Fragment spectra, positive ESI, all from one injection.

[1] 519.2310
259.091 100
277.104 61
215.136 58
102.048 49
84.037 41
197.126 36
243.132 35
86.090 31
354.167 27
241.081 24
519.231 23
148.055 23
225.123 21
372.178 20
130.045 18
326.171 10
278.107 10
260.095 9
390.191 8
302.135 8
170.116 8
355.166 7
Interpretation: Ion C21H35N4O11+, likely [M+H]+ of C21H34N4O11; structure open. A better scan would help confirm this. RT = 0.7 min.
Assigned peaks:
- 519.231 C21H35N4O11+ precursor
- 355.166 C20H23N2O4+
- 326.171 C15H24N3O5+
- 277.104 C10H17N2O7+
- 259.091 C10H15N2O6+
- 243.132 C11H19N2O4+
- 241.081 C10H13N2O5+
- 225.123 C11H17N2O3+
Ranked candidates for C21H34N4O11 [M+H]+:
- CC(C)CC(NC(=O)C(N)CCC(=O)O)C(=O)NC(CCC(=O)O)C(=O)NC(CCC(=O)O)C(=O)O (in silico), p=0.12
- none of these, p=0.88

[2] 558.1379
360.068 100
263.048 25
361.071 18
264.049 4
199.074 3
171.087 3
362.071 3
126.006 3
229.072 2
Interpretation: Candidate ion formulas, none certain: C22H28N3O12S+ (score 0.14, explains 100%). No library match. RT = 2.7 min

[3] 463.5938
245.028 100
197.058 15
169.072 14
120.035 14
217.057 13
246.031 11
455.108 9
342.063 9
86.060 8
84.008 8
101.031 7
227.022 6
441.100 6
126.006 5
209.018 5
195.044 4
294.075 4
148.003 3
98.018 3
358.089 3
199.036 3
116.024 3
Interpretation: Small ions: 86.060 C4H8NO+, 84.008 C3H2NO2+. No formula scored well. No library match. RT = 2.7 min

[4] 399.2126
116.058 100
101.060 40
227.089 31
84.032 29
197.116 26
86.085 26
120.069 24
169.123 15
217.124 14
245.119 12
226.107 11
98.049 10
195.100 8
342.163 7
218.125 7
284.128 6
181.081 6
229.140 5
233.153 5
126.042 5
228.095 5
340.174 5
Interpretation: Small ions: 169.123 C10H17O2+, 101.060 C5H9O2+. No formula scored well. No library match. RT = 2.7 min

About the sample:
Source given for the study: Homo sapiens
Instrument: maXis
Sample: method: C18 reverse phase, positive ESI, maXis Impact HD; material: culture supernatant; setting: aerobic; strain: Lactobacillus reuteri CF48-3A; medium: tryptic soy broth; extract: SPE, 100% methanol elution
Project: HMP cultures full set
Accession: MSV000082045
